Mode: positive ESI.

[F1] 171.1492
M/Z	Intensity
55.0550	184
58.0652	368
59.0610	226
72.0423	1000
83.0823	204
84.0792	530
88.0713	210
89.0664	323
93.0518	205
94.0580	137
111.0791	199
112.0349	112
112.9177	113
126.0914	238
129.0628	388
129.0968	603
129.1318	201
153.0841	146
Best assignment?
Losses from the precursor: C2H7N to 126.0914. By mass alone: 59.0610 C2H7N2+, 58.0652 C3H8N+, 55.0550 C4H7+. No formula scored well. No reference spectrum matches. It comes off at 0.1 min.

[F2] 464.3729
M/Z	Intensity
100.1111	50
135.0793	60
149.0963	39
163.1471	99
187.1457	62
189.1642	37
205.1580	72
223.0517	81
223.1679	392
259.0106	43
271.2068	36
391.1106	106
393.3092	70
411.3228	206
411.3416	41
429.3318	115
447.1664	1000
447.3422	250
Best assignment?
Best ion formula, uncertain: C28H50NO4+. A better scan would help confirm this. It comes off at 1.5 min.

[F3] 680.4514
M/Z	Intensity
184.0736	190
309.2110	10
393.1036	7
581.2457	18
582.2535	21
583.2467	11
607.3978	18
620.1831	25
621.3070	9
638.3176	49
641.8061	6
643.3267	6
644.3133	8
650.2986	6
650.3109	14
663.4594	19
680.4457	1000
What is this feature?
A weak lead: PS 28:0, C34H66NO10P, [M+H]+. A better scan would help confirm this. Confidence 0.67. It comes off at 2.6 min.
Assigned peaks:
m/z 184.0736 C5H15NO4P+
m/z 607.3978 C31H60O9P+
m/z 680.4457 C34H67NO10P+ precursor

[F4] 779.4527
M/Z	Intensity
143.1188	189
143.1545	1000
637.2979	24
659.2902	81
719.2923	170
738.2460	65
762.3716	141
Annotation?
By mass alone: 143.1545 C8H19N2+, 143.1188 C7H15N2O+. No formula scored well. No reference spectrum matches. It comes off at 2.6 min.

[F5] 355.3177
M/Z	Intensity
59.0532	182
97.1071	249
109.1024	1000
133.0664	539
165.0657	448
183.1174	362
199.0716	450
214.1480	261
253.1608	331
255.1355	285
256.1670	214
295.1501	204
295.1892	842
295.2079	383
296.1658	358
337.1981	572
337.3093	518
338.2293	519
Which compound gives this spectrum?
Losses from the precursor: H2O to 337.3093. No formula scored well. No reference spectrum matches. It comes off at 2.7 min.

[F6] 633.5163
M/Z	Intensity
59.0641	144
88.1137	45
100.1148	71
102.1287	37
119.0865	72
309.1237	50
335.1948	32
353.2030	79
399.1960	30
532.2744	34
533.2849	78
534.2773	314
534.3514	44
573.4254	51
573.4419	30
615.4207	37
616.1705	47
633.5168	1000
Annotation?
By mass alone: 119.0865 C9H11+, 102.1287 C6H16N+. No formula scored well. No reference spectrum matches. It comes off at 3.0 min.

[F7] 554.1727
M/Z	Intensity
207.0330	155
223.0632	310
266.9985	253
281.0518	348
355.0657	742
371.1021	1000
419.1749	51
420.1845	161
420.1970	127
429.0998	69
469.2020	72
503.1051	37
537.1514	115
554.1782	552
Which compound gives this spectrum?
Reads as siloxane background ion. Confidence 0.95. It comes off at 3.1 min.

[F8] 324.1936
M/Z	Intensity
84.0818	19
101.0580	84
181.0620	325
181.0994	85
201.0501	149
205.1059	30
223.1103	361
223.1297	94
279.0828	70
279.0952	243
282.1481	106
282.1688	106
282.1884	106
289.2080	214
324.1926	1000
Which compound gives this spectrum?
Losses from the precursor: C3H6 to 282.1481. By mass alone: 84.0818 C5H10N+. No formula scored well. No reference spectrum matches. It comes off at 3.6 min.

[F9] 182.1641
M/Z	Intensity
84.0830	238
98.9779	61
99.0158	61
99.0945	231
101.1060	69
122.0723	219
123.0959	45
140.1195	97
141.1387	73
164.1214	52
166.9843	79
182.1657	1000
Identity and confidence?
Best ion formula, uncertain: C10H20N3+. A better scan would help confirm this. It comes off at 3.8 min.

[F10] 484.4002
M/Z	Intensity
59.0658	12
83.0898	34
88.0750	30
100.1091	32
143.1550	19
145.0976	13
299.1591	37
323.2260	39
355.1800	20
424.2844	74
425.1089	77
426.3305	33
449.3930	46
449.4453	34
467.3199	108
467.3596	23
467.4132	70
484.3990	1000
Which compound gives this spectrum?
By mass alone: 143.1550 C8H19N2+, 88.0750 C4H10NO+. No formula scored well. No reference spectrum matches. It comes off at 4.0 min.

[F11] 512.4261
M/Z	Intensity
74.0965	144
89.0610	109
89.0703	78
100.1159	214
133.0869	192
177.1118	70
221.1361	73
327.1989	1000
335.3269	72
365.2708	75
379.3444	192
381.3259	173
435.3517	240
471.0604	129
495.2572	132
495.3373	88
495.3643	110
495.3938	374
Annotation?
By mass alone: 133.0869 C6H13O3+, 89.0703 C3H9N2O+, 74.0965 C4H12N+. Often a marker: 133.0869 (polyethylene glycol unit); isomers are possible. No formula scored well. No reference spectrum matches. It comes off at 4.0 min.

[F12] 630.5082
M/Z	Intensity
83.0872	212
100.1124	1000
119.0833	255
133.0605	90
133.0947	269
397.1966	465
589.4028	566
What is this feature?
Best ion formula, uncertain: C39H68NO5+. It comes off at 4.5 min.

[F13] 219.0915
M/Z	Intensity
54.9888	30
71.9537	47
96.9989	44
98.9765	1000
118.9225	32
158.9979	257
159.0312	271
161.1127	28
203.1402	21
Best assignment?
Reads as metal adduct ion. Confidence 0.71. It comes off at 4.9 min.

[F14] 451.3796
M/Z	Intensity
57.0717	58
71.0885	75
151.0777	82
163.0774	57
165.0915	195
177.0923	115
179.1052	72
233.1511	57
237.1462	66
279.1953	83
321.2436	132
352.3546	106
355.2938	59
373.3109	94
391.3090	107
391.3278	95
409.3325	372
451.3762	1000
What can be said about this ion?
Losses from the precursor: C3H6 to 409.3325. Candidate ion formulas, none certain: C28H51O4+ 0.20. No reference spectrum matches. It comes off at 5.5 min.

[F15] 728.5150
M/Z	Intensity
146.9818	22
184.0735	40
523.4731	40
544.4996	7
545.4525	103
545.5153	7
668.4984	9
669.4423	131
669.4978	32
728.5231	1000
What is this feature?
Best ion formula, uncertain: C38H76NNaO8P+. Confidence 0.75. It comes off at 6.0 min.
Assigned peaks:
m/z 146.9818 C2H5NaO4P+
m/z 545.4525 C33H62NaO4+
m/z 545.5153 C33H69O5+
m/z 668.4984 C36H72NNaO6P+
m/z 728.5231 C38H76NNaO8P+ precursor

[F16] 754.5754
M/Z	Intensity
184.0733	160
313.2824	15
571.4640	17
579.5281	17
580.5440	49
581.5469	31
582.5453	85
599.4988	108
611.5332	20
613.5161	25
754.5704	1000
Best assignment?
Best ion formula, uncertain: C43H81NO7P+. Confidence 0.62. It comes off at 6.3 min.
Assigned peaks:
m/z 184.0733 C5H15NO4P+
m/z 580.5440 C40H70NO+
m/z 582.5453 C36H72NO4+
m/z 613.5161 C40H69O4+
m/z 754.5704 C43H81NO7P+ precursor

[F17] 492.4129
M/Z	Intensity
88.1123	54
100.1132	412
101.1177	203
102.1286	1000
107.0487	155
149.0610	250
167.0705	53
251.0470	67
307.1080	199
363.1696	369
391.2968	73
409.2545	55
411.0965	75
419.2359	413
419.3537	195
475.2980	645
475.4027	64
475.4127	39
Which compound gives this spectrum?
By mass alone: 102.1286 C6H16N+, 88.1123 C5H14N+. No formula scored well. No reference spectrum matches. It comes off at 8.1 min.

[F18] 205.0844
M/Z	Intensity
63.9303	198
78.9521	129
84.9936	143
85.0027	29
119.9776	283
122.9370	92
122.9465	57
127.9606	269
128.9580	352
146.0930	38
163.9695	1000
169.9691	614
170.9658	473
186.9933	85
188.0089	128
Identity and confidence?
Reads as inorganic or metal-containing ion. Confidence 0.80. It comes off at 8.7 min.

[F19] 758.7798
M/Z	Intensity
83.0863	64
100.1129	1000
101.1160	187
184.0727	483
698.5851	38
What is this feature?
By mass alone: 100.1129 C6H14N+, 83.0863 C6H11+. No formula scored well. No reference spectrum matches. It comes off at 9.2 min.

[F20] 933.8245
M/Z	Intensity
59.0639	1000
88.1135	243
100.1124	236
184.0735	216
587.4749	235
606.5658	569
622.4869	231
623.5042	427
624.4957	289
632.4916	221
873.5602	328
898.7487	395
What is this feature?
Best ion formula, uncertain: C57H109N2O7+. This ion alone may not settle the call. It comes off at 9.4 min.

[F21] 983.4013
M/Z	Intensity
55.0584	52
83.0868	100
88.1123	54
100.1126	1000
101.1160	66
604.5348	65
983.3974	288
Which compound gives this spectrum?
By mass alone: 100.1126 C6H14N+, 88.1123 C5H14N+. No formula scored well. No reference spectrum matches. It comes off at 10.4 min.

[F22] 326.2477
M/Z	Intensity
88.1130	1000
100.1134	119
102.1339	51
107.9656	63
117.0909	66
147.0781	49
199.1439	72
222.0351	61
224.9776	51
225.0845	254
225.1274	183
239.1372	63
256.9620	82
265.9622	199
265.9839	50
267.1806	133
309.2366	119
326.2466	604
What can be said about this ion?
Best ion formula, uncertain: C22H32NO+. Confidence 0.66. It comes off at 11.5 min.
Assigned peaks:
m/z 88.1130 C5H14N+
m/z 225.1274 C16H17O+
m/z 326.2466 C22H32NO+ precursor
Candidates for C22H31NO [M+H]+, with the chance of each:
tolterodine, Cc1ccc(O)c(C(CCN(C(C)C)C(C)C)c2ccccc2)c1 (25%)
not listed (75%)

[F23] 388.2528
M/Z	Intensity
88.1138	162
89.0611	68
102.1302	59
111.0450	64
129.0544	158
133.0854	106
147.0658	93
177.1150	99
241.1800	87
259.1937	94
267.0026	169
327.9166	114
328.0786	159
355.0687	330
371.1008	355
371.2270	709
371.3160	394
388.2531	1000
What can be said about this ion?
[M+NH4]+ of C16H34O9; probably Octaethylene glycol, OCCOCCOCCOCCOCCOCCOCCOCCO or a near isomer. It comes off at 12.5 min.

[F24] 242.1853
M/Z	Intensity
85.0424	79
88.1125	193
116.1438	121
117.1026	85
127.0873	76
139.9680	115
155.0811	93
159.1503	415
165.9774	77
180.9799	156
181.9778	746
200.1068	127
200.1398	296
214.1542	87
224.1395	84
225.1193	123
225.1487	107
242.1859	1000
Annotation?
Losses from the precursor: C2H4 to 214.1542, C3H6 to 200.1398. By mass alone: 159.1503 C8H19N2O+, 127.0873 C6H11N2O+, 117.1026 C5H13N2O+, 116.1438 C7H18N+, 88.1125 C5H14N+. No formula scored well. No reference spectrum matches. It comes off at 13.6 min.

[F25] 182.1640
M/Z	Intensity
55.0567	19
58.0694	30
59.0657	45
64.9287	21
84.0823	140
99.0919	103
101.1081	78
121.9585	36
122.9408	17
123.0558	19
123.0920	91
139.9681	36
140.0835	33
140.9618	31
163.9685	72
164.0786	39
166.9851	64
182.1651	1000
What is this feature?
Best ion formula, uncertain: C10H20N3+. The call may need more than this one scan. It comes off at 14.4 min.

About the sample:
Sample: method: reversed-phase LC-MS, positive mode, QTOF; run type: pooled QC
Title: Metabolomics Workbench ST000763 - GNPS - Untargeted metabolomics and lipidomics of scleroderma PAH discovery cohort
